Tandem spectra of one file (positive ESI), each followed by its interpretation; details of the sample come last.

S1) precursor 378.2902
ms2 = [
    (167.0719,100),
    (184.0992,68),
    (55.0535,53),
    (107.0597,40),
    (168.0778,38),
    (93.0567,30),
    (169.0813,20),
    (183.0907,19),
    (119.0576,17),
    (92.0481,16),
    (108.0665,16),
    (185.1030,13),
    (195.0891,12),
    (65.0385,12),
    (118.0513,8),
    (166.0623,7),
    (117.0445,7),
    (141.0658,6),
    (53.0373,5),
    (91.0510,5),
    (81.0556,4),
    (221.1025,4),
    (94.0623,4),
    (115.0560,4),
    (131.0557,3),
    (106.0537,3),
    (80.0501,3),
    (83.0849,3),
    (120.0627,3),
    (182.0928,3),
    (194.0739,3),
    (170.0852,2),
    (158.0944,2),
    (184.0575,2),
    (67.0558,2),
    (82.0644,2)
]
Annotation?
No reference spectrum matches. Formula: undetermined. Low-mass fragments fit 65.0385 C5H5+, 55.0535 C4H7+. RT 2.4 min.

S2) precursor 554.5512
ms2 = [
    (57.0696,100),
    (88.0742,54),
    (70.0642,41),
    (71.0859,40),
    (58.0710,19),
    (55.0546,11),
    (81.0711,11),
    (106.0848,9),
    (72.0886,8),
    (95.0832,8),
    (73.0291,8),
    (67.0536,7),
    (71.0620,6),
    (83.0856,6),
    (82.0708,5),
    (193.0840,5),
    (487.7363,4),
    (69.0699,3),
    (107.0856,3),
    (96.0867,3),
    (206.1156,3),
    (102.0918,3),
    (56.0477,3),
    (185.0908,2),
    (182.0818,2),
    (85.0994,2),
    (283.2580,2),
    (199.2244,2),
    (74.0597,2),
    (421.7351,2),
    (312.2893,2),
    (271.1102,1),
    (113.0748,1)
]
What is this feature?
Tentative composition C35H72NO3+. RT 2.6 min.
Fragment ions: 55.0546: C4H7+ | 57.0696: C4H9+ | 67.0536: C5H7+ | 71.0859: C5H11+ | 73.0291: C3H5O2+ | 81.0711: C6H9+ | 83.0856: C6H11+

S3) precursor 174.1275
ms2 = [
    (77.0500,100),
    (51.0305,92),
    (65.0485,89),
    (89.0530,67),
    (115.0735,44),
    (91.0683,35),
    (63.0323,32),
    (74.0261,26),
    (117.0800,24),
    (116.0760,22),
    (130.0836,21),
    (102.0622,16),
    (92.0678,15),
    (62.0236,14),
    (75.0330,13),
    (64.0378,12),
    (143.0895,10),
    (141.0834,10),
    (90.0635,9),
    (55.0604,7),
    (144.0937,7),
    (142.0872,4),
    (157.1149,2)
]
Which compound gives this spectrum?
The ion is C12H16N+. A better scan would help confirm this. Some main peaks are unassigned, so the spectrum may be mixed. RT 2.5 min.

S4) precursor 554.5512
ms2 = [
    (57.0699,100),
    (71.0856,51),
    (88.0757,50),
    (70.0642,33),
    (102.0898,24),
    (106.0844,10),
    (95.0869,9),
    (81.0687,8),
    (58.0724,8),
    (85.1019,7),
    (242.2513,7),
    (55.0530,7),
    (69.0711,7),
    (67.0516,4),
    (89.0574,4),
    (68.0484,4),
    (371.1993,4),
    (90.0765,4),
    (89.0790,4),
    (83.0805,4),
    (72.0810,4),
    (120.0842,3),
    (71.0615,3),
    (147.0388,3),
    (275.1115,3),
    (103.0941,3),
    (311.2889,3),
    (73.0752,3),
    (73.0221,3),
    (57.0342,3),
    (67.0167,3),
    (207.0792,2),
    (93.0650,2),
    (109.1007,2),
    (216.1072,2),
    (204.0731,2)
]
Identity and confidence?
Tentative composition C35H72NO3+. RT 2.5 min.
Fragment ions: 55.0530: C4H7+ | 57.0699: C4H9+ | 69.0711: C5H9+ | 71.0856: C5H11+ | 81.0687: C6H9+ | 85.1019: C6H13+

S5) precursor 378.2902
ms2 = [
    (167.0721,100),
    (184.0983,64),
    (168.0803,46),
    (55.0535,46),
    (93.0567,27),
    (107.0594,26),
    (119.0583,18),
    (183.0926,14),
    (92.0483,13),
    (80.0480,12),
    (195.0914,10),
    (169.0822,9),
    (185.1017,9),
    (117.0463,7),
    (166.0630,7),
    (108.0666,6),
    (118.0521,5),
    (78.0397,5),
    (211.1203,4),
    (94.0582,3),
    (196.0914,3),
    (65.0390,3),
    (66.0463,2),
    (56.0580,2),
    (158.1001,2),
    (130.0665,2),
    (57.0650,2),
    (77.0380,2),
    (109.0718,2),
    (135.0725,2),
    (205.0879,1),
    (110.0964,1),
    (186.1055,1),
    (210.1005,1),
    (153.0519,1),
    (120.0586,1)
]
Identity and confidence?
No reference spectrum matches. Ranked ion formulas (unconfirmed): C25H36N3+ (score 0.19, explains 79%). Low-mass fragments fit 55.0535 C4H7+. RT 2.4 min.

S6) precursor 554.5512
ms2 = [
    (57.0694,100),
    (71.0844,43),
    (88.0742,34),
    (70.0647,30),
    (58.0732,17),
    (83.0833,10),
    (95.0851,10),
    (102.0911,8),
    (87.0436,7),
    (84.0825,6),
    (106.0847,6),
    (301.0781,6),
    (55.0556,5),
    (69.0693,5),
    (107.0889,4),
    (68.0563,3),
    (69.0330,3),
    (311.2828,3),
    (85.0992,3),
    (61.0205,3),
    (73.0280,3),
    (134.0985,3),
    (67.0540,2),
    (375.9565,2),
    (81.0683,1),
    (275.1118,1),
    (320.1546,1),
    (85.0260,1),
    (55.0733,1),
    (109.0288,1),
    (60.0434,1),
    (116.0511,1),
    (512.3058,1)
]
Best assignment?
Tentative composition C35H72NO3+. RT 2.6 min.
Fragment ions: 55.0556: C4H7+ | 57.0694: C4H9+ | 69.0693: C5H9+ | 71.0844: C5H11+ | 87.0436: C4H7O2+ | 95.0851: C7H11+

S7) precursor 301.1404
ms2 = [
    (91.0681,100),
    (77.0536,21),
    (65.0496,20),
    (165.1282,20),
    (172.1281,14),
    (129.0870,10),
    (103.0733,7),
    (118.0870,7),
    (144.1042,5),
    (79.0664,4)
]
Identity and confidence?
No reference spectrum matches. Formula: undetermined. Low-mass fragments fit 165.1282 C11H17O+, 118.0870 C5H12NO2+. RT 2.5 min.

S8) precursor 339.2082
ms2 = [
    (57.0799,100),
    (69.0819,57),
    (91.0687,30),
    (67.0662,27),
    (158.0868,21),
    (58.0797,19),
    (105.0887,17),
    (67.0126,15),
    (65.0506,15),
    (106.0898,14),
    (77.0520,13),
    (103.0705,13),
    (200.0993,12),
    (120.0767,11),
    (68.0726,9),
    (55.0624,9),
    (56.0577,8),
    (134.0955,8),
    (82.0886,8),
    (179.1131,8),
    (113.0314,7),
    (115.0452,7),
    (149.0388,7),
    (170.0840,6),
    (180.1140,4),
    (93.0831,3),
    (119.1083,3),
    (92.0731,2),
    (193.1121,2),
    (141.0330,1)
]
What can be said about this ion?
Tentative composition C21H27N2O2+. A better scan would help confirm this. Some main peaks are unassigned, so the spectrum may be mixed. RT 2.5 min.

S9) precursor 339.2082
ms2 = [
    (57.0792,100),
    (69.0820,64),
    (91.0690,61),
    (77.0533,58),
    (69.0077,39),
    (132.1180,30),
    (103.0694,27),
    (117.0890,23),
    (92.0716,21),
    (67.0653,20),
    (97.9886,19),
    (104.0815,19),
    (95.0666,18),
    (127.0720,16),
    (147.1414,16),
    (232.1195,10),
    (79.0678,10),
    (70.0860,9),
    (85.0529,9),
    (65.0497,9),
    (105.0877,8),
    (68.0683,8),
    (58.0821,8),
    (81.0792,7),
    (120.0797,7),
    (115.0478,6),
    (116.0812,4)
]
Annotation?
Tentative composition C21H27N2O2+. A better scan would help confirm this. Some main peaks are unassigned, so the spectrum may be mixed. RT 2.5 min.

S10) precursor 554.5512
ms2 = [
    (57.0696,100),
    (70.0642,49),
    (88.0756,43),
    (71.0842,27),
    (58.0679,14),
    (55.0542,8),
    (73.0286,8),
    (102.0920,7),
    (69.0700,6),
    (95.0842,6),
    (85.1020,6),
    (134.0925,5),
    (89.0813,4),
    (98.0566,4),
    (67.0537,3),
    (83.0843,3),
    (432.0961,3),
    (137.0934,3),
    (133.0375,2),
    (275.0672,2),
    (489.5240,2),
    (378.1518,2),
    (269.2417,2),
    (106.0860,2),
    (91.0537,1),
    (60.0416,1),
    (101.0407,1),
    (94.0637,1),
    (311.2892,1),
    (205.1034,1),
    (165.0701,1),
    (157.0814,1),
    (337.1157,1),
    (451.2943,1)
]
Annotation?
Tentative composition C35H72NO3+. RT 2.4 min.
Fragment ions: 55.0542: C4H7+ | 57.0696: C4H9+ | 69.0700: C5H9+ | 71.0842: C5H11+ | 73.0286: C3H5O2+ | 85.1020: C6H13+ | 95.0842: C7H11+

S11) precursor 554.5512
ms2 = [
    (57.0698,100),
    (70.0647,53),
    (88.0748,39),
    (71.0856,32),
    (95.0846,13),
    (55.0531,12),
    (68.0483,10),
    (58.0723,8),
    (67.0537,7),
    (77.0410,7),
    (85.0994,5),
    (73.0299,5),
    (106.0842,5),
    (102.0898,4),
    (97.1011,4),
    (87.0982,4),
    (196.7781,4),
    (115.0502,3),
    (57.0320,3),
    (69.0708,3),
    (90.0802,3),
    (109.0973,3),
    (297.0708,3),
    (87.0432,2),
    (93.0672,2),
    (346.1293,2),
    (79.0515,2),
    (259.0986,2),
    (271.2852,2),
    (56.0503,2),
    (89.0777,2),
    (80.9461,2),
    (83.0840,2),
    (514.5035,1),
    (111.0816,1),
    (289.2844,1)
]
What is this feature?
Tentative composition C35H72NO3+. RT 2.4 min.
Fragment ions: 55.0531: C4H7+ | 57.0698: C4H9+ | 67.0537: C5H7+ | 71.0856: C5H11+ | 85.0994: C6H13+ | 95.0846: C7H11+

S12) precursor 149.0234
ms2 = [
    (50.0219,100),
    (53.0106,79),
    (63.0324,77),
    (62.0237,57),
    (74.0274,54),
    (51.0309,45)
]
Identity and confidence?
Tentative composition C8H5O3+. Some main peaks are unassigned, so the spectrum may be mixed. RT 2.5 min.

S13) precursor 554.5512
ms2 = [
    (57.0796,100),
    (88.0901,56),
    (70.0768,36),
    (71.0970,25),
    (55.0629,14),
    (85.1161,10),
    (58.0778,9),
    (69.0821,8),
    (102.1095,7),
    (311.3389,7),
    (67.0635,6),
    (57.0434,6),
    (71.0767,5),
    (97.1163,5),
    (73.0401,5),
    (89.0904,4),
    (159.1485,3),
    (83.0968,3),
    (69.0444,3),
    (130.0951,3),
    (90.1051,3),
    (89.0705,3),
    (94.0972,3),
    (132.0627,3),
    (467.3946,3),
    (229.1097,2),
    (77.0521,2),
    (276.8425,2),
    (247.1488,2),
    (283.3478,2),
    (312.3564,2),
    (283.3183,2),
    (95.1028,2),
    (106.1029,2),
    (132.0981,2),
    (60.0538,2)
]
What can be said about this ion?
Tentative composition C35H72NO3+. A better scan would help confirm this. Some main peaks are unassigned, so the spectrum may be mixed. RT 2.5 min.

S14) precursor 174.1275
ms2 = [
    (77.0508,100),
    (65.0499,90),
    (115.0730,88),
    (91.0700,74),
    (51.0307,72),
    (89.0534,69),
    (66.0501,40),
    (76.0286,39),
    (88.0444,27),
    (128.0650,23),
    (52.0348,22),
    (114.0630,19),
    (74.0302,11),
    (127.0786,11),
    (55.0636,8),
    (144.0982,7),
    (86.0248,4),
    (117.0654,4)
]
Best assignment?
The ion is C12H16N+. A better scan would help confirm this. Some main peaks are unassigned, so the spectrum may be mixed. RT 2.5 min.

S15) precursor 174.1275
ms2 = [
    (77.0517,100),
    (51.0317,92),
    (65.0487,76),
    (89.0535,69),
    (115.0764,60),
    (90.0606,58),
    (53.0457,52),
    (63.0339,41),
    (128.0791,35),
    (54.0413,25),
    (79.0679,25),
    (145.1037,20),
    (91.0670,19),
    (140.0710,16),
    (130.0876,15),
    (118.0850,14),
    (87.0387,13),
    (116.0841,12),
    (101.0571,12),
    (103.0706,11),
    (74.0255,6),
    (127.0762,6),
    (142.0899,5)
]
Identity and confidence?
The ion is C12H16N+. A better scan would help confirm this. Some main peaks are unassigned, so the spectrum may be mixed. RT 2.5 min.

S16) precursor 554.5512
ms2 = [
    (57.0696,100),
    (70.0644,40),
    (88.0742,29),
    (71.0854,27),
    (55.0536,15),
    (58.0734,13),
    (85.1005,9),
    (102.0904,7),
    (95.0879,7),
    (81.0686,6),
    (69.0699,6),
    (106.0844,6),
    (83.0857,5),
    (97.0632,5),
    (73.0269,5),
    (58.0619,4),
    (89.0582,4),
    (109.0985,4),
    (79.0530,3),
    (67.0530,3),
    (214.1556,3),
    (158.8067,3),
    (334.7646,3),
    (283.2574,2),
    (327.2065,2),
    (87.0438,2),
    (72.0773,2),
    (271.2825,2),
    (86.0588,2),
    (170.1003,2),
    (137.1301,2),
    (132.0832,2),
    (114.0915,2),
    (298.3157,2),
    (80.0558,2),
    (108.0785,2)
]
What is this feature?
Tentative composition C35H72NO3+. RT 2.5 min.
Fragment ions: 55.0536: C4H7+ | 57.0696: C4H9+ | 69.0699: C5H9+ | 71.0854: C5H11+ | 73.0269: C3H5O2+ | 81.0686: C6H9+ | 83.0857: C6H11+ | 85.1005: C6H13+ | 97.0632: C6H9O+

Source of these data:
Source: Antarctic bacteria
MS platform: Agilent QTOF
Medium: M2
Title: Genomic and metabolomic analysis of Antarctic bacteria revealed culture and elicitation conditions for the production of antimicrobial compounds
